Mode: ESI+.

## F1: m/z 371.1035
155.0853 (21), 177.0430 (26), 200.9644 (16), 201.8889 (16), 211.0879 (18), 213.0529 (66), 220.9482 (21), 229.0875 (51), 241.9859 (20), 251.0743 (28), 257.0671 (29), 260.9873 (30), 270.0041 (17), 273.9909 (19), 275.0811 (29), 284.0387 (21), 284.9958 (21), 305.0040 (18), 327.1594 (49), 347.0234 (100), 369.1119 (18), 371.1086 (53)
Fragments with one fitting formula: 155.0853 C12H11+. No formula scored well. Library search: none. RT = 35 s

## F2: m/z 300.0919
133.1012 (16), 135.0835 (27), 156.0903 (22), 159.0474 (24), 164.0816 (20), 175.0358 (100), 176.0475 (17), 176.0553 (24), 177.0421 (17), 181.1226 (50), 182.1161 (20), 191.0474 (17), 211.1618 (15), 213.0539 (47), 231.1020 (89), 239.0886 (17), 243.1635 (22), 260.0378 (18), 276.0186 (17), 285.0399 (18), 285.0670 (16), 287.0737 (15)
Fragments with one fitting formula: 133.1012 C10H13+. No formula scored well. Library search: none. RT = 39 s

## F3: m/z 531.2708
175.0449 (6), 199.0673 (4), 201.1276 (5, C14H17O+), 205.0443 (7), 217.0816 (4), 229.0490 (6, C13H9O4+), 229.0897 (8), 243.1706 (15, C15H24NaO+), 259.0265 (5), 259.0961 (100, C15H15O4+), 260.0960 (16), 266.0746 (8), 303.1928 (43, C17H28NaO3+), 305.2536 (5), 306.2227 (5), 341.0185 (6), 359.1521 (5), 379.1254 (5), 403.0847 (8), 403.1988 (5), 405.0874 (5), 419.1219 (5)
Best ion formula, uncertain: C31H40NaO6+. This scan alone may not settle the call. (p = 0.76). RT = 42 s

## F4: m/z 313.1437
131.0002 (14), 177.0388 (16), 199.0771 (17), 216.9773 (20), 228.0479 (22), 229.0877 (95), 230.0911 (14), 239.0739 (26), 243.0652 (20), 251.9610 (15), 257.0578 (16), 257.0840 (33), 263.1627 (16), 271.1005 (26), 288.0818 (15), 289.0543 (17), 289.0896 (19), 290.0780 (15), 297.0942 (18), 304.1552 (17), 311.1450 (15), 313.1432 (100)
Best ion formula, uncertain: C19H21O4+. This scan alone may not settle the call. Some main peaks are unassigned, so the spectrum may be mixed. RT = 43 s

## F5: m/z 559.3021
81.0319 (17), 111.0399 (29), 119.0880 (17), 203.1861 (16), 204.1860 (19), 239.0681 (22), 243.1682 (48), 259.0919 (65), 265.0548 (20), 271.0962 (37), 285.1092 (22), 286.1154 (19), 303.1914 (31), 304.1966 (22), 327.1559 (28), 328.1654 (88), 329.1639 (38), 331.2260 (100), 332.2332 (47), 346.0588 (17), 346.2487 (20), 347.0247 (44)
No formula scored well. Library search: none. RT = 48 s

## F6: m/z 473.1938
175.0384 (5, C10H7O3+), 229.0860 (100, C14H13O3+), 230.0899 (16), 243.1017 (11, C15H15O3+), 245.1159 (18, C15H17O3+), 246.1225 (4)
Best ion formula, uncertain: C29H29O6+. (p = 0.55). RT = 48 s

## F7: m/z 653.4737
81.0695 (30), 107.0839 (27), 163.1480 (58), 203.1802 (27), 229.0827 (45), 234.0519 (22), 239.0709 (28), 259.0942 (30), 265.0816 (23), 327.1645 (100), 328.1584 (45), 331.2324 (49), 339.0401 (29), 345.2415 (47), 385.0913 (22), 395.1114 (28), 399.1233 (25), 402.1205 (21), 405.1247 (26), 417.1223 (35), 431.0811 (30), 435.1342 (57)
Fragments with one fitting formula: 163.1480 C12H19+, 81.0695 C6H9+. No formula scored well. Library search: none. RT = 49 s

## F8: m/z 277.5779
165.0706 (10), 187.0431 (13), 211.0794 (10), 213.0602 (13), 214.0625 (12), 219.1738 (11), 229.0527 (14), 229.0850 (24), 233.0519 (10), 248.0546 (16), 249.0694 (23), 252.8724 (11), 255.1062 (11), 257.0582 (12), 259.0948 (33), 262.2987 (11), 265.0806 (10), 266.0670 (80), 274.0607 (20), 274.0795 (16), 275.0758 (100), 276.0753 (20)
No formula scored well. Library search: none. RT = 69 s

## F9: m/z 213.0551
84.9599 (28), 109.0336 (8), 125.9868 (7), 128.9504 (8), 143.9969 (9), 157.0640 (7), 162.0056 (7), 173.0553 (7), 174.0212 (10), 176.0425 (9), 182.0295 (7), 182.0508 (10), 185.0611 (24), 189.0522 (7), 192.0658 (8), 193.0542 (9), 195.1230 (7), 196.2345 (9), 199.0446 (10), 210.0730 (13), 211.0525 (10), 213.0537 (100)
Neutral losses: CO to 185.0611. No formula scored well. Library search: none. RT = 76 s

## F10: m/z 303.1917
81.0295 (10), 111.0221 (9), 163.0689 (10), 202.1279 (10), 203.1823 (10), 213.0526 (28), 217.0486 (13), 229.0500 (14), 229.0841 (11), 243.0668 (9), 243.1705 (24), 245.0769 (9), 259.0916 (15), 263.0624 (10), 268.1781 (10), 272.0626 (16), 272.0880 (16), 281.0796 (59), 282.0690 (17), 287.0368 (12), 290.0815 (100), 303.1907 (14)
Neutral losses: C2H4O2 to 243.1705. No formula scored well. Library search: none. RT = 104 s

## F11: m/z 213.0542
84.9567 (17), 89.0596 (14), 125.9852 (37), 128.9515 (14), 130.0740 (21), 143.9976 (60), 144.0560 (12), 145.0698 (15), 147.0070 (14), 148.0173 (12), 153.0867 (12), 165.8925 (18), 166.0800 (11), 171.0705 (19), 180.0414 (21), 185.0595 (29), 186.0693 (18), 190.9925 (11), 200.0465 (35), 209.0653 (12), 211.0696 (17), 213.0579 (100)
Neutral losses: CO to 185.0595. Fragments with one fitting formula: 89.0596 C4H9O2+. No formula scored well. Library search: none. RT = 110 s

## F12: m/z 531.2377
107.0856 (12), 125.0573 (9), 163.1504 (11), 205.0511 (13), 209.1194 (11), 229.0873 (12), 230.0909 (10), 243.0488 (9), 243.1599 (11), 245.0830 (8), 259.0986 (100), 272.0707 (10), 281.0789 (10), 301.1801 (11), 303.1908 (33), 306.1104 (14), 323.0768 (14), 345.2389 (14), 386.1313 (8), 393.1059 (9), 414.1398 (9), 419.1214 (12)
Fragments with one fitting formula: 107.0856 C8H11+. No formula scored well. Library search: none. RT = 115 s

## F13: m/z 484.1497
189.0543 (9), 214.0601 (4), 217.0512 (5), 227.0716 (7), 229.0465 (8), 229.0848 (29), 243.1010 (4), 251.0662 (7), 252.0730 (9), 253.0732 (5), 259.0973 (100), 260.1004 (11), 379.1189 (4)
Candidate ion formulas, none certain: C27H22N3O6+, score 0.09. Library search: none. RT = 131 s

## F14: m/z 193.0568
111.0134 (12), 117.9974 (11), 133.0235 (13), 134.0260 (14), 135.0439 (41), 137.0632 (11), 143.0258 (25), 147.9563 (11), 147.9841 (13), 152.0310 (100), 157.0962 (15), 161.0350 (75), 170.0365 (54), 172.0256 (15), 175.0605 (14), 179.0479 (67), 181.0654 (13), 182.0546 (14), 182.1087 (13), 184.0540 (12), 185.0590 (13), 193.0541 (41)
Probably not a sample metabolite as such: calcium adduct ion, CaC6H17O2S+. (p = 0.60). RT = 132 s

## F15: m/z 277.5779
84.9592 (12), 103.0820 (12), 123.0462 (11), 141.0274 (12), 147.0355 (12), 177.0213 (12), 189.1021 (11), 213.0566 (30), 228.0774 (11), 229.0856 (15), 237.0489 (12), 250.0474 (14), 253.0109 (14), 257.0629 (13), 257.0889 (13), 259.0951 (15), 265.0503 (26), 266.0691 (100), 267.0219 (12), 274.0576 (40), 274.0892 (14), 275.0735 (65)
No formula scored well. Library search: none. RT = 134 s

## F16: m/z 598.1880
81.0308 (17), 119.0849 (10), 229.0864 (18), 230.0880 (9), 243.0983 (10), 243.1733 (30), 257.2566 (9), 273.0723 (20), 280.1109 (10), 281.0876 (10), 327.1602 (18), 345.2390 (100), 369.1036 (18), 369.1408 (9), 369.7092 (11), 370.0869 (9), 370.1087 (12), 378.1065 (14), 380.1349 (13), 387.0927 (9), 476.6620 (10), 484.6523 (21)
Fragments with one fitting formula: 119.0849 C9H11+. Candidate ion formulas, none certain: C25H32N3O14+, score 0.38. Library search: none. RT = 140 s

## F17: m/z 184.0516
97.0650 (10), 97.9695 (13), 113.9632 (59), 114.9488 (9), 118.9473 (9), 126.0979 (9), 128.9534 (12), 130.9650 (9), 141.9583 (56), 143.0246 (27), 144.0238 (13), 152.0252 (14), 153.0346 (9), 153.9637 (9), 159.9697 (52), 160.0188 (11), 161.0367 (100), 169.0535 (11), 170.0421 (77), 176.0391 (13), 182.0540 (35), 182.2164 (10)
Neutral losses: CH4O to 152.0252. Fragments with one fitting formula: 97.0650 C6H9O+. No formula scored well. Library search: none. RT = 140 s

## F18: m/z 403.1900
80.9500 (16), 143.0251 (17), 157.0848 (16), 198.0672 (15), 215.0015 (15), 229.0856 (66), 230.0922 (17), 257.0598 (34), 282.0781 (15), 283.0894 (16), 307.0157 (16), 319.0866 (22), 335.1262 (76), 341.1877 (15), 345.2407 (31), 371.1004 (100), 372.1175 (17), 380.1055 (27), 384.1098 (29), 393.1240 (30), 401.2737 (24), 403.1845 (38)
Neutral losses: C5H8 to 335.1262. No formula scored well. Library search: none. RT = 142 s

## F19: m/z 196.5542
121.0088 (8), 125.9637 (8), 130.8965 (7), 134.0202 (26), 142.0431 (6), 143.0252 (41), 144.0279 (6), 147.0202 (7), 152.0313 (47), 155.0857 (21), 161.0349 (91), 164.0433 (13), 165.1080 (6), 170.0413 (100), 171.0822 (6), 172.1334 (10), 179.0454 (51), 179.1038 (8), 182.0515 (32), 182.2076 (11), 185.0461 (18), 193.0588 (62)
No formula scored well. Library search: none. RT = 143 s

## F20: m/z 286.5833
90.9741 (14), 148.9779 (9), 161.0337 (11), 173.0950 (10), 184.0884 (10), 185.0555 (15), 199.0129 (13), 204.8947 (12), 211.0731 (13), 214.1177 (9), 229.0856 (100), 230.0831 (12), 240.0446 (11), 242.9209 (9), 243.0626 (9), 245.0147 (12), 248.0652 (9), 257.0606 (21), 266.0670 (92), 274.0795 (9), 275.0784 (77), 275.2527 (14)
No formula scored well. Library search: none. RT = 168 s

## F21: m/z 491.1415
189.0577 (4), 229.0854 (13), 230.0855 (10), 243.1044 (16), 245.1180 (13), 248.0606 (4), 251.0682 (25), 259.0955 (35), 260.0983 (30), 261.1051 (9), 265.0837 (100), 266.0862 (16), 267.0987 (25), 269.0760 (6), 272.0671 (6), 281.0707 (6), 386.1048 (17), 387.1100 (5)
Candidate ion formulas, none certain: C22H27N4O5S2+, score 0.08. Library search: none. RT = 168 s

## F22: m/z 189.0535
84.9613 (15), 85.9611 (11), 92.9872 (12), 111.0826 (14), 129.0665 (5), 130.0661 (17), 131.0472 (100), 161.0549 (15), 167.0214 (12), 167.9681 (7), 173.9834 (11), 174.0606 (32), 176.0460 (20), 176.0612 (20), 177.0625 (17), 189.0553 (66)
Composition C11H9O3+; not identified further. This scan alone may not settle the call. Some main peaks are unassigned, so the spectrum may be mixed. RT = 172 s

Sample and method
MS platform: maXis 4G
Method: maXis 4G LC-MS
Run type: blank
Title: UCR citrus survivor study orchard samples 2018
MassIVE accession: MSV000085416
